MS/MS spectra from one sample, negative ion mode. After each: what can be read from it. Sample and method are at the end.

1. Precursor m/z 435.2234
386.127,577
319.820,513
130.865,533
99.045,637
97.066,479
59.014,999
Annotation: Tentative composition C20H35O10-. A better scan would help confirm this. Estimated probability 0.83. tR 15.9 min. Energy setting: 30.

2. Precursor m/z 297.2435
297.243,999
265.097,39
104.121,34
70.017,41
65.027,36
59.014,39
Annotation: Tentative composition C18H33O3-. A better scan would help confirm this. tR 15.9 min. Energy setting: 30.

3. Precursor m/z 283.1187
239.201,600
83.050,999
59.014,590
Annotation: Fragment formulas: 83.050 C5H7O-, 59.014 C2H3O2-. Tentative composition C14H19O6-. Estimated probability 0.85. The spectrum may be mixed. tR 15.9 min. Energy setting: 30.

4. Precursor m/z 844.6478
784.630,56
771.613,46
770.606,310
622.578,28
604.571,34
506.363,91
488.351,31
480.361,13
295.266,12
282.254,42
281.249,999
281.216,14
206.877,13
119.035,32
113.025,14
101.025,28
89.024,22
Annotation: C47H90NO11-; most likely C45H87NO9 as [M+CH3COO]-. No structure assigned. A better scan would help confirm this. Estimated probability 0.73. tR 15.9 min. Energy setting: 30.

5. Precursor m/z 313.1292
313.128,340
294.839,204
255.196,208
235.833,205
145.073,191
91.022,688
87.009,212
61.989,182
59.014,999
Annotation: Ion formula C15H21O7-; adduct and structure open. Another ion of the same compound would help confirm this. The spectrum may be mixed. tR 15.9 min. Energy setting: 30.

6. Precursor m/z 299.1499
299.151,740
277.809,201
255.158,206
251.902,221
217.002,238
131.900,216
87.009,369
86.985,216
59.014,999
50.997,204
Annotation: Ion formula C15H23O6-; adduct and structure open. A better scan would help confirm this. The spectrum may be mixed. tR 15.9 min. Energy setting: 30.

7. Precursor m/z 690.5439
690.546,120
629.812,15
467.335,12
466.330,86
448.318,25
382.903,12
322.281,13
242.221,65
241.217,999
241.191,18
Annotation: Assigned ions: 466.330 C23H49NO6P-, 241.217 C15H29O2-. Likely the lipid PE O-33:0 (C38H78NO7P, [M-H]-). Estimated probability 0.71. tR 15.9 min. Energy setting: 30.

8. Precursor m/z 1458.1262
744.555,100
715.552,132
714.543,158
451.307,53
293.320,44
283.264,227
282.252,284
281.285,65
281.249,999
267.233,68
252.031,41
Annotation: Likely the lipid PE O-36:2 (C41H80NO7P, [2M-H]-). Another ion of the same compound would help confirm this. Estimated probability 0.86. tR 15.9 min. Energy setting: 30.

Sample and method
Species: Caenorhabditis elegans
Instrument: Thermo Orbitrap ID-X Tribrid
Time: day 1 adult
Material: whole worms (day 1 adults)
Method: negative mode lipidomics, C18
Medium: NGM plates with OP50, 51 mM NaCl
Genotype: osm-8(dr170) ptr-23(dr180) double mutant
Sample: sample source: C.Elegans tissue
Project: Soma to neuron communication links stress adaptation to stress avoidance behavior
